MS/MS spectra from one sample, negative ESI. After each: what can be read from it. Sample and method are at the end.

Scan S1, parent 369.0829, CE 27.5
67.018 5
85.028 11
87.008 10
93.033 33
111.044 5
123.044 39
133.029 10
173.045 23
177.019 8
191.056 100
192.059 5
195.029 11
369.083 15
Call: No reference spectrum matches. Tentative formulas, best first: C17H13N4O6- (score 0.09, explains 94%).

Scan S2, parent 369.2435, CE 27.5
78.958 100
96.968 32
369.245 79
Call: Best ion formula, uncertain: C24H33O3-. Much of the strong signal is not assigned to this ion.

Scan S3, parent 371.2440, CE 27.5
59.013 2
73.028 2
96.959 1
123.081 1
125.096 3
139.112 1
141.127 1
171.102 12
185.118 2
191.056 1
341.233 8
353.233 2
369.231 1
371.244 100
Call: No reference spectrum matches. No confident formula. Precursor loses H2O to 353.233, CH2O to 341.233.

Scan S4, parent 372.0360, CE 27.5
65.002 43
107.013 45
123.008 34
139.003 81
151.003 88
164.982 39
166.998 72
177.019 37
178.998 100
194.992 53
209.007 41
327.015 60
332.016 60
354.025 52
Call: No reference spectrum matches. No confident formula. Precursor loses H2O to 354.025, CH3NO to 327.015.

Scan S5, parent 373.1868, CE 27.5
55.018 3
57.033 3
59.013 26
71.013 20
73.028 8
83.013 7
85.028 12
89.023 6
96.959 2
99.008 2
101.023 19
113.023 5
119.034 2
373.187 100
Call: Best ion formula, uncertain: C18H29O8-. This spectrum alone may not be enough to confirm it.

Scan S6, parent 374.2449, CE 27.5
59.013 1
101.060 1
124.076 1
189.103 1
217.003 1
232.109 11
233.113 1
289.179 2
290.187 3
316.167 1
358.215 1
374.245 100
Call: Tentatively CC(C)(C)C(=O)Nc1cc(NC(=O)C(C)(C)C)cc(NC(=O)C(C)(C)C)c1 (C21H33N3O3, [M-H]-). Likely class: Benzene and substituted derivatives.
Candidates for C21H33N3O3 [M-H]-, with the chance of each: CC(C)(C)C(=O)Nc1cc(NC(=O)C(C)(C)C)cc(NC(=O)C(C)(C)C)c1 64%; CC(C)(C)C(=O)Nc1ccc(NC(=O)C(C)(C)C)c(NC(=O)C(C)(C)C)c1 3%; something else 33%
Peak formulas, by exact mass: 124.076 = C7H10NO-; 189.103 = C11H13N2O- loss of C10H19NO2; 232.109 = C12H14N3O2- loss of C9H18O; 289.179 = C16H23N3O2-•; 290.187 = C16H24N3O2- loss of C5H8O; 316.167 = C17H22N3O3- loss of C4H10; 358.215 = C20H28N3O3- loss of CH4; 374.245 = C21H32N3O3- precursor

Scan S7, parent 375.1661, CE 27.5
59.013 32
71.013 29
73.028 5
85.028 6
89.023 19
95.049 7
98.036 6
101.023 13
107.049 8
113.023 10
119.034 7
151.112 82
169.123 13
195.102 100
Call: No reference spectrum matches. No confident formula. Precursor loses C6H12O6 to 195.102. Fragments with one fitting formula: 98.036 C3H4N3O-.

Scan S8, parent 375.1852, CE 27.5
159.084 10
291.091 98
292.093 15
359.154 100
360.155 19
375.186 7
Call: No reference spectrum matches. Tentative formulas, best first: C19H27N4O2S- (score 0.10, explains 66%).

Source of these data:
Study organism: Kadsura longipedunculata
Instrument: Q Exactive
Title: Reference metabolome of Kadsura longipedunculata, several tissues, redundant spectra removed
